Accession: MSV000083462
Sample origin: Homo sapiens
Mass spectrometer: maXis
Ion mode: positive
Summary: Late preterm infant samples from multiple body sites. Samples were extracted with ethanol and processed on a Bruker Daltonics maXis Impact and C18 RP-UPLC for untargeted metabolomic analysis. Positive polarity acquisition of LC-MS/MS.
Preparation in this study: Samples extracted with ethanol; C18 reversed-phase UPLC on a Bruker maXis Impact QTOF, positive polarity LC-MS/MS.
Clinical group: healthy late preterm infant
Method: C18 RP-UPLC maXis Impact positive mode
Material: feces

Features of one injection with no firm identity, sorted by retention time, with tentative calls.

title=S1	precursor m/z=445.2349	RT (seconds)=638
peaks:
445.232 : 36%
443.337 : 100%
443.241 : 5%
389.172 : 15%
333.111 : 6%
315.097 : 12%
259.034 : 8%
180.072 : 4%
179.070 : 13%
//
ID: Ion formula probably C20H39NaO7P+.

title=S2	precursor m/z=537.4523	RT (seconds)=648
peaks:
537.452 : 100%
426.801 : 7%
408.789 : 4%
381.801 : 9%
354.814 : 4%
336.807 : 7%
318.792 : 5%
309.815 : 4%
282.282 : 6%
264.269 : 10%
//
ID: Ion formula probably C31H62NaO5+. This ion alone may not settle the call.

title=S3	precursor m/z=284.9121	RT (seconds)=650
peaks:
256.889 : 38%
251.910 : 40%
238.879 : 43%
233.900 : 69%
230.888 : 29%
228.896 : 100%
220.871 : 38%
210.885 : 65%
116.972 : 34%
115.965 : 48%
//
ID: Reads as inorganic or metal-containing ion. Estimated probability 0.80.

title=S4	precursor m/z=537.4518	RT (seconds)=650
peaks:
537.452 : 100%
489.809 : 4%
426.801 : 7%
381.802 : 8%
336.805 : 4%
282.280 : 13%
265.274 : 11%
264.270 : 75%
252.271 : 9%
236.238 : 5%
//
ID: Ion formula probably C31H62NaO5+. This ion alone may not settle the call.

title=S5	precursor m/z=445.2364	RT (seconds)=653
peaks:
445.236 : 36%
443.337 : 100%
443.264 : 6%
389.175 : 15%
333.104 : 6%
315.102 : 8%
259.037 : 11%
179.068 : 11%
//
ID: Ion formula probably C20H39NaO7P+. Much of the strong signal is not assigned to this ion.

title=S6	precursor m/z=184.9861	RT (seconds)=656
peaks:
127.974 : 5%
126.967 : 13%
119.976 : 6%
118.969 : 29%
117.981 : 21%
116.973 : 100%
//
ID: Reads as inorganic or metal-containing ion. Estimated probability 0.80.

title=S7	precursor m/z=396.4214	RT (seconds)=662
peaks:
396.422 : 100% "C26H54NO+ (precursor)"
161.130 : 2%
135.119 : 2%
133.102 : 1%
121.102 : 2% "C9H13+"
116.108 : 1% "C6H14NO+"
105.070 : 2%
102.091 : 3% "C5H12NO+"
88.077 : 4% "C4H10NO+"
74.063 : 2%
//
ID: Likely formula C26H53NO ([M+H]+, ion C26H54NO+). A better scan would help confirm this. Estimated probability 0.75.
Structure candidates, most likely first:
4-docosylmorpholine, CCCCCCCCCCCCCCCCCCCCCCN1CCOCC1 as [M+H]+ (0.44)
N-tetracosylacetamide, CCCCCCCCCCCCCCCCCCCCCCCCNC(C)=O as [M+H]+ (0.04)
3-hydroxypropyl-methyl-nonadecyl-prop-2-enylazanium, C=CC[N+](C)(CCCO)CCCCCCCCCCCCCCCCCCC as [M]+ (0.03)
not listed (0.49)

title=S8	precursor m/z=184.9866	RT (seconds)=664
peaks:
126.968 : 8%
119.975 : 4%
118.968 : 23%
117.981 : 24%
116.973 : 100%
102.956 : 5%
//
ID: Reads as inorganic or metal-containing ion. Estimated probability 0.80.

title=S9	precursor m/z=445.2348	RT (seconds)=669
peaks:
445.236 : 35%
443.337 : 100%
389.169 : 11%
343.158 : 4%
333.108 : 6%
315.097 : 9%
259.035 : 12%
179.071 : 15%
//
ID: Ion formula probably C20H39NaO7P+. Much of the strong signal is not assigned to this ion.

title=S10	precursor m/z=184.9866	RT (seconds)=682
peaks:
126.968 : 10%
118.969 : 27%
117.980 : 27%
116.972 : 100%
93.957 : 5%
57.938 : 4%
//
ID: Reads as inorganic or metal-containing ion. Estimated probability 0.80.

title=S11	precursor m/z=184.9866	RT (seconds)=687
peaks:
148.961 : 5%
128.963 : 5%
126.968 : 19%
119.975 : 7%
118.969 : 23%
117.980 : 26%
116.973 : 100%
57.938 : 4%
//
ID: Reads as inorganic or metal-containing ion. Estimated probability 0.80.

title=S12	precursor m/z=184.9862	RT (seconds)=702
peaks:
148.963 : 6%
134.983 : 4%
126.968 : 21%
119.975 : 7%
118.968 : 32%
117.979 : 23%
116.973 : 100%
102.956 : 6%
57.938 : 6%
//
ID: Reads as inorganic or metal-containing ion. Estimated probability 0.80.

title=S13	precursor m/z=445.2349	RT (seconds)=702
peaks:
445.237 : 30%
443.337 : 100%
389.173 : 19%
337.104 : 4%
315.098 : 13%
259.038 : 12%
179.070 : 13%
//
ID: Ion formula probably C20H39NaO7P+. Much of the strong signal is not assigned to this ion.
